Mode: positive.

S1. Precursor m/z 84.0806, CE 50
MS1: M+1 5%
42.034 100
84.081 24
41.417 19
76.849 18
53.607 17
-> Ion formula C5H10N+; adduct and structure open. A better scan would help confirm this. It comes off at 0.7 min.
Peak assignments: 42.034 C2H4N+; 84.081 C5H10N+ (precursor)
Possible structures for C5H9N [M+H]+ (probability): Pentanenitrile, CCCCC#N, p=0.13; other, p=0.87

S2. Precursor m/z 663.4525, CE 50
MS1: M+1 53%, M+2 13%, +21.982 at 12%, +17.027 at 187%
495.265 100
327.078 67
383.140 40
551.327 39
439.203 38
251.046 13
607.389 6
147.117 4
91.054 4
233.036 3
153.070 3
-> [M+H]+ of C42H63O4P; probably Tris(2,4-di-tert-butylphenyl)phosphate, CC(C)(C)c1ccc(OP(=O)(Oc2ccc(C(C)(C)C)cc2C(C)(C)C)Oc2ccc(C(C)(C)C)cc2C(C)(C)C)c(C(C)(C)C)c1 or a near isomer. Class: Organic phosphoric acids and derivatives. It comes off at 0.7 min.
Peak assignments: 91.054 C7H7+; 147.117 C11H15+; 251.046 C12H12O4P+; 327.078 C18H16O4P+; 383.140 C22H24O4P+; 439.203 C26H32O4P+; 495.265 C30H40O4P+; 551.327 C34H48O4P+; 607.389 C38H56O4P+
Possible structures for C42H63O4P [M+H]+ (probability): Tris(2,4-di-tert-butylphenyl)phosphate, CC(C)(C)c1ccc(OP(=O)(Oc2ccc(C(C)(C)C)cc2C(C)(C)C)Oc2ccc(C(C)(C)C)cc2C(C)(C)C)c(C(C)(C)C)c1, p=0.46; tris(3,5-ditert-butylphenyl) phosphate, CC(C)(C)c1cc(OP(=O)(Oc2cc(C(C)(C)C)cc(C(C)(C)C)c2)Oc2cc(C(C)(C)C)cc(C(C)(C)C)c2)cc(C(C)(C)C)c1, p=0.05; tris[2-(2,4,4-trimethylpentan-2-yl)phenyl] phosphate, CC(C)(C)CC(C)(C)c1ccccc1OP(=O)(Oc1ccccc1C(C)(C)CC(C)(C)C)Oc1ccccc1C(C)(C)CC(C)(C)C, p=0.05; other, p=0.44

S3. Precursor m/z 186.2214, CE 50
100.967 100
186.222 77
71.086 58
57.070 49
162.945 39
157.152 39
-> Ion formula C12H28N+; adduct and structure open. The spectrum may be mixed. It comes off at 0.7 min.

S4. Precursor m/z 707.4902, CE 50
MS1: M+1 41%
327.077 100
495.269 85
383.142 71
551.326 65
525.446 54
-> Best ion formula, uncertain: C35H72NaO12+. Another ion of the same compound would help confirm this. It comes off at 0.7 min.

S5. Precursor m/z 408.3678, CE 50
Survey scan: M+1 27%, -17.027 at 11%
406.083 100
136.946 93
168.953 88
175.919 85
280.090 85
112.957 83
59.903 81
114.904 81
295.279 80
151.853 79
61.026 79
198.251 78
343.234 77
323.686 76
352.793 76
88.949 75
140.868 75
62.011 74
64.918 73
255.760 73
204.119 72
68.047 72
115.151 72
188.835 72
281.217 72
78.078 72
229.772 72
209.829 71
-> Best ion formula, uncertain: C22H50NO5+. A better scan would help confirm this. Some main peaks are unassigned, so the spectrum may be mixed. It comes off at 0.7 min.

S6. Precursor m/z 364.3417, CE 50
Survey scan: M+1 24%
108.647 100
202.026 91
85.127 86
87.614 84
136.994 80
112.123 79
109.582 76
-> Ion formula C20H46NO4+; adduct and structure open. A better scan would help confirm this. Some main peaks are unassigned, so the spectrum may be mixed. It comes off at 0.7 min.

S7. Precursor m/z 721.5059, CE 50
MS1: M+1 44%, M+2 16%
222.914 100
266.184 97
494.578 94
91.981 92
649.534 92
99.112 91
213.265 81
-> Best ion formula, uncertain: C44H70N2O4P+. Another ion of the same compound would help confirm this. Some main peaks are unassigned, so the spectrum may be mixed. It comes off at 0.7 min.

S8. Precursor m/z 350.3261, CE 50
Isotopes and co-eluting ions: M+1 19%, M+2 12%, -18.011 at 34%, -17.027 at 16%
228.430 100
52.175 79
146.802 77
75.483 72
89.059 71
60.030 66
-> Best ion formula, uncertain: C19H44NO4+. A better scan would help confirm this. Some main peaks are unassigned, so the spectrum may be mixed. It comes off at 0.7 min.

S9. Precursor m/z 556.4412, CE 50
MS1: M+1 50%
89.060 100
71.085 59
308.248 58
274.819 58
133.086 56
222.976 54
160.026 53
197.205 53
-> [M+NH4]+ of C28H58O9; a weak lead is Octaethylene glycol monododecyl ether, CCCCCCCCCCCCOCCOCCOCCOCCOCCOCCOCCOCCO or something close to it. Some main peaks are unassigned, so the spectrum may be mixed. It comes off at 0.7 min.

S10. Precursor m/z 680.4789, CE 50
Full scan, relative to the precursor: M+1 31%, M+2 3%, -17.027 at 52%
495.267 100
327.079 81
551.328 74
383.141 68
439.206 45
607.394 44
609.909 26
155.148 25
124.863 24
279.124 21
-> [M+NH4]+ of C42H63O4P, probably Tris(2,4-di-tert-butylphenyl)phosphate, CC(C)(C)c1ccc(OP(=O)(Oc2ccc(C(C)(C)C)cc2C(C)(C)C)Oc2ccc(C(C)(C)C)cc2C(C)(C)C)c(C(C)(C)C)c1. Class: Organic phosphoric acids and derivatives. It comes off at 0.7 min.
Peak assignments: 327.079 C18H16O4P+; 383.141 C22H24O4P+; 495.267 C30H40O4P+; 551.328 C34H48O4P+
Possible structures for C42H63O4P [M+NH4]+ (probability): Tris(2,4-di-tert-butylphenyl)phosphate, CC(C)(C)c1ccc(OP(=O)(Oc2ccc(C(C)(C)C)cc2C(C)(C)C)Oc2ccc(C(C)(C)C)cc2C(C)(C)C)c(C(C)(C)C)c1, p=0.78; other, p=0.22

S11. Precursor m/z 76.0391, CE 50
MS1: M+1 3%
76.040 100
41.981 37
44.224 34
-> Best ion formula, uncertain: C2H6NO2+. A better scan would help confirm this. It comes off at 0.7 min.

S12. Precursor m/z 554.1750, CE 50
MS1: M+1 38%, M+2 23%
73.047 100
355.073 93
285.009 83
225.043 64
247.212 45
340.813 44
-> Likely siloxane background ion. It comes off at 0.7 min.

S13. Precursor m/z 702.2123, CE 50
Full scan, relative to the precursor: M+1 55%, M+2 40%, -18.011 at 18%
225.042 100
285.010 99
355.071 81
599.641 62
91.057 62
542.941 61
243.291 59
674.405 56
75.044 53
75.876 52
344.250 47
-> Likely siloxane background ion. A better scan would help confirm this. It comes off at 0.7 min.

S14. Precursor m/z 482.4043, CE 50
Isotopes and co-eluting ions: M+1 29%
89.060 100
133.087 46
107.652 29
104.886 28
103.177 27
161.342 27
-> Likely formula C25H52O7 ([M+NH4]+, ion C25H56NO7+). A better scan would help confirm this. It comes off at 0.7 min.
Possible structures for C25H52O7 [M+NH4]+ (probability): CCCCCCCCCCCCCOCCOCCOCCOCCOCCOCCO, p=0.44; CC(C)CCCCCCCCCCOCCOCCOCCOCCOCCOCCO, p=0.05; other, p=0.51

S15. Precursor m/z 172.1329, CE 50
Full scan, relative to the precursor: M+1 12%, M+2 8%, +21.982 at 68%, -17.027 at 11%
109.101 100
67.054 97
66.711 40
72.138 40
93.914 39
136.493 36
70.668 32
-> Ion formula C9H18NO2+; adduct and structure open. It comes off at 0.7 min.
Peak assignments: 67.054 C5H7+; 109.101 C8H13+

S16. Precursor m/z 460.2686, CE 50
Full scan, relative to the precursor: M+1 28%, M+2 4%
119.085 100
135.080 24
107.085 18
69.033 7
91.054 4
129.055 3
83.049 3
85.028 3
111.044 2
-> Best ion formula, uncertain: C26H38NO6+. A better scan would help confirm this. It comes off at 0.8 min.
Peak assignments: 69.033 C4H5O+; 107.085 C8H11+; 119.085 C9H11+; 135.080 C9H11O+

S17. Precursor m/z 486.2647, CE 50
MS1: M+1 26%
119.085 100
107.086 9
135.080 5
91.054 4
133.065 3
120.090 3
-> Small ions: 135.080 C9H11O+, 119.085 C9H11+, 107.086 C8H11+. Tentative formulas, best first: C19H40N3O11+, score 0.10. It comes off at 0.8 min.

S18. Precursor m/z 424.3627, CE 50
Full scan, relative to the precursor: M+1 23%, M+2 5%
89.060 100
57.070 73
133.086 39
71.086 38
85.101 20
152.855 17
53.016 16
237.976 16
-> [M+NH4]+ of C22H46O6; probably Laureth-5, CCCCCCCCCCCCOCCOCCOCCOCCOCCO or a near isomer. It comes off at 0.8 min.
Peak assignments: 57.070 C4H9+; 71.086 C5H11+; 85.101 C6H13+
Possible structures for C22H46O6 [M+NH4]+ (probability): Laureth-5, CCCCCCCCCCCCOCCOCCOCCOCCOCCO, p=0.72; other, p=0.28

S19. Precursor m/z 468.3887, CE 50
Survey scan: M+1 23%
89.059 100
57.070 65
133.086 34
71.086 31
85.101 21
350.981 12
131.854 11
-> [M+NH4]+ of C24H50O7; a weak lead is Hexaethylene glycol monododecyl ether, CCCCCCCCCCCCOCCOCCOCCOCCOCCOCCO or something close to it. Class: Organooxygen compounds. It comes off at 0.8 min.
Peak assignments: 57.070 C4H9+; 71.086 C5H11+; 85.101 C6H13+
Possible structures for C24H50O7 [M+NH4]+ (probability): Hexaethylene glycol monododecyl ether, CCCCCCCCCCCCOCCOCCOCCOCCOCCOCCO, p=0.59; other, p=0.41

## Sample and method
Organism: Homo sapiens (uninfected)
Instrument: Thermo Orbitrap Exploris 240
Sample metadata: dose: 41 µM; time: 12 h; health: uninfected; material: red blood cells; chromatography: HILIC; Atlantis Premier BEH Z-HILIC (100 x 2.1mm, 1.7um)
Project: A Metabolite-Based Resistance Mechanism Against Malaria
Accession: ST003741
